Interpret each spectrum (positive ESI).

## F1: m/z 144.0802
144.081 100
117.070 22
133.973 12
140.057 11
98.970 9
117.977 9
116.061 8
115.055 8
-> The ion is C10H10N+. Retention time: 0.9 min.

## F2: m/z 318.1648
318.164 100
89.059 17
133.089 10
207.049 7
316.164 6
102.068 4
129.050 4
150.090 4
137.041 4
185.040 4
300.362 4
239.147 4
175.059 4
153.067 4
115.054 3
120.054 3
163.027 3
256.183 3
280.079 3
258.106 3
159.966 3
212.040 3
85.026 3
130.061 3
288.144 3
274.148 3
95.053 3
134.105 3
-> Low-mass fragments fit 115.054 C9H7+, 89.059 C4H9O2+. Retention time: 2.3 min.

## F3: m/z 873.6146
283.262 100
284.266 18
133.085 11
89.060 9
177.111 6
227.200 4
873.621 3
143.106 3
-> Tentatively CCCCCCCCCCCCCCCC(=O)OCCOCCOCCOCCOCCOCCOCCOCCOCCOCCOCCOCCOCCOCCO or a related isomer (C44H88O16, [M+H]+). Retention time: 5.5 min.
Chance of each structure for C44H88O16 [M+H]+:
- 0.62 CCCCCCCCCCCCCCCC(=O)OCCOCCOCCOCCOCCOCCOCCOCCOCCOCCOCCOCCOCCOCCO
- 0.38 other
Peak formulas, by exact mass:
- m/z 873.621 C44H89O16+ (precursor)
- m/z 283.262 C18H35O2+
- m/z 177.111 C8H17O4+
- m/z 133.085 C6H13O3+
- m/z 89.060 C4H9O2+

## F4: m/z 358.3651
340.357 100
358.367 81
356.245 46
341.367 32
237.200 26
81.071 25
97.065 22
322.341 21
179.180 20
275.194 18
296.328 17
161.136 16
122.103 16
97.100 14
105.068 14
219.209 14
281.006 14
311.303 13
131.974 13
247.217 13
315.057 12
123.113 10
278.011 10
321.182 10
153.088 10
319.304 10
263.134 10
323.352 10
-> The ion is C22H48NO2+. A better scan would help confirm this. Retention time: 11.6 min.

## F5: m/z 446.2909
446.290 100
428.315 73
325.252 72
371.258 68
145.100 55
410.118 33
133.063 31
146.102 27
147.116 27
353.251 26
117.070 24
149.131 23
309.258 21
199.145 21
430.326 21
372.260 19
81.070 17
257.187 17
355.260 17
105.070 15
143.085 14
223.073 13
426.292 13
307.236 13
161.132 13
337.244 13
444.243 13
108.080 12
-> Ion formula probably C26H40NO5+. Retention time: 3.2 min.

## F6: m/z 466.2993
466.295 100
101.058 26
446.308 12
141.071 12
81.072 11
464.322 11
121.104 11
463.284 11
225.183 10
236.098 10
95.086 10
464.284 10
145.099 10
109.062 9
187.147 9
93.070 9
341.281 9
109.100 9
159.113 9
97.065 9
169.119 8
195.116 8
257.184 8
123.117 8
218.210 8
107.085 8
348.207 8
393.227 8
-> Ion formula probably C26H44NO4S+. Retention time: 3.1 min.

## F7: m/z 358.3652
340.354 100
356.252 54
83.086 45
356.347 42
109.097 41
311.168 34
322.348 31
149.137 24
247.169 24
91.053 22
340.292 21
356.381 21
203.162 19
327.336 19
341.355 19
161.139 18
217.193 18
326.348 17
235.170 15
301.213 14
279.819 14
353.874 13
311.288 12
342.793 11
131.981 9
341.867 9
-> Ion formula probably C22H48NO2+. A better scan would help confirm this. Retention time: 12.1 min.

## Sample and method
Sample origin: Homo sapiens
Mass spectrometer: maXis
This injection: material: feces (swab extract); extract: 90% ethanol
Title: AMG 500 09202016
